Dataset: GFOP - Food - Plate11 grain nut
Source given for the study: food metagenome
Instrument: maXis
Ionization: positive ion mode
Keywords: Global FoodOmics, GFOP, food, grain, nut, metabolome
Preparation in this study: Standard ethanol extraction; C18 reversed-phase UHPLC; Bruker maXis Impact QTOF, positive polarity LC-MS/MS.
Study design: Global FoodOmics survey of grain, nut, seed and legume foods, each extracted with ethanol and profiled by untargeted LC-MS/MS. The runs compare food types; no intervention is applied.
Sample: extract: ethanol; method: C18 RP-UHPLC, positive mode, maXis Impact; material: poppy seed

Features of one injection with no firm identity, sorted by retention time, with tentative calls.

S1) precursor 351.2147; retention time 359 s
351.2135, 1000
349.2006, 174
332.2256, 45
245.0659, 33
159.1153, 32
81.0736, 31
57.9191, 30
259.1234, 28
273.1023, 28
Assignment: Best ion formula, uncertain: C18H32NaO5+. This scan alone may not settle the call.

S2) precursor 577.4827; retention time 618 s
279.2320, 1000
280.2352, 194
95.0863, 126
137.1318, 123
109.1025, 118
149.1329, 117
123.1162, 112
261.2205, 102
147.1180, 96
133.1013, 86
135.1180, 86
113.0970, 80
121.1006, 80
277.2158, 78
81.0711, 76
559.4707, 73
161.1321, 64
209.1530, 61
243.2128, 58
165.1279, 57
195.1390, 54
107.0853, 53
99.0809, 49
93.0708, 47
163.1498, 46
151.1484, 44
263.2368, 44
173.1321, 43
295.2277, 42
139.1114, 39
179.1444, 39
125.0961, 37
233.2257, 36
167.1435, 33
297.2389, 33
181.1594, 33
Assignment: Composition C36H65O5+; not identified further. This scan alone may not settle the call.
Peaks: 81.0711 C6H9+ | 93.0708 C7H9+ | 95.0863 C7H11+ | 99.0809 C6H11O+ | 107.0853 C8H11+ | 113.0970 C7H13O+ | 121.1006 C9H13+ | 123.1162 C9H15+ | 133.1013 C10H13+ | 135.1180 C10H15+ | 147.1180 C11H15+ | 149.1329 C11H17+ | 151.1484 C11H19+ | 161.1321 C12H17+ | 165.1279 C11H17O+ | 173.1321 C13H17+ | 195.1390 C12H19O2+ | 263.2368 C18H31O+ | 279.2320 C18H31O2+ | 295.2277 C18H31O3+

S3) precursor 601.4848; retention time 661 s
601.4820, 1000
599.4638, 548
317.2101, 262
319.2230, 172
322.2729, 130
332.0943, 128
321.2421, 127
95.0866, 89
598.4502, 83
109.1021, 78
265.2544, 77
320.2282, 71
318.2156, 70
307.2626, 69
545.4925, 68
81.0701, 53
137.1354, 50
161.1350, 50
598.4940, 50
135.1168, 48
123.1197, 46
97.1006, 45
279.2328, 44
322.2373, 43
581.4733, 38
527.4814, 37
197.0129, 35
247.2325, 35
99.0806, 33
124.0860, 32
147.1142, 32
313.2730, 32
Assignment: Small ions: 135.1168 C10H15+, 99.0806 C6H11O+, 81.0701 C6H9+.

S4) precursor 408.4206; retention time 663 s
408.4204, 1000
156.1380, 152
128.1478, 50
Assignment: Best ion formula, uncertain: C27H54NO+. This scan alone may not settle the call.
Possible structures for C27H53NO [M+H]+ (probability): N-pentyldocos-11-enamide, CCCCCCCCCCC=CCCCCCCCCCC(=O)NCCCCC: 0.26 | not listed: 0.74
Peaks: 156.1380 C9H18NO+ | 408.4204 C27H54NO+ (precursor)

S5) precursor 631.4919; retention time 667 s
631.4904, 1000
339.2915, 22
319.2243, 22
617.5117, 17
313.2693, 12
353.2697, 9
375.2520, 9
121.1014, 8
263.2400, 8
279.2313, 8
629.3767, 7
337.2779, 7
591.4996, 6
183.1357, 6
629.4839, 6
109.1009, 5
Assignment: Composition C37H68NaO6+; not identified further.

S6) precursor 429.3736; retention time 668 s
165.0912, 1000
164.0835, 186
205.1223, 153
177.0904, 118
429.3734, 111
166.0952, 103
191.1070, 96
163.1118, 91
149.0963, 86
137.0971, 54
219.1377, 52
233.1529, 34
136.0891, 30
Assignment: C29H49O2+; most likely C29H48O2 as [M+H]+. No structure assigned. Likely class: Prenol lipids.
Possible structures for C29H48O2 [M+H]+ (probability): C=C(C)CCCC(C)CCCC(C)CCCC1(C)CCc2c(C)c(O)c(C)c(C)c2O1: 0.30 | C=C(C)C(CCC(C)CCCC(C)C)CCC1(C)CCc2c(C)c(O)c(C)c(C)c2O1: 0.03 | not listed: 0.67
Peaks: 137.0971 C9H13O+ | 149.0963 C10H13O+ | 163.1118 C11H15O+ | 164.0835 C10H12O2+• | 165.0912 C10H13O2+ | 191.1070 C12H15O2+ | 205.1223 C13H17O2+ | 219.1377 C14H19O2+ | 429.3734 C29H49O2+ (precursor)
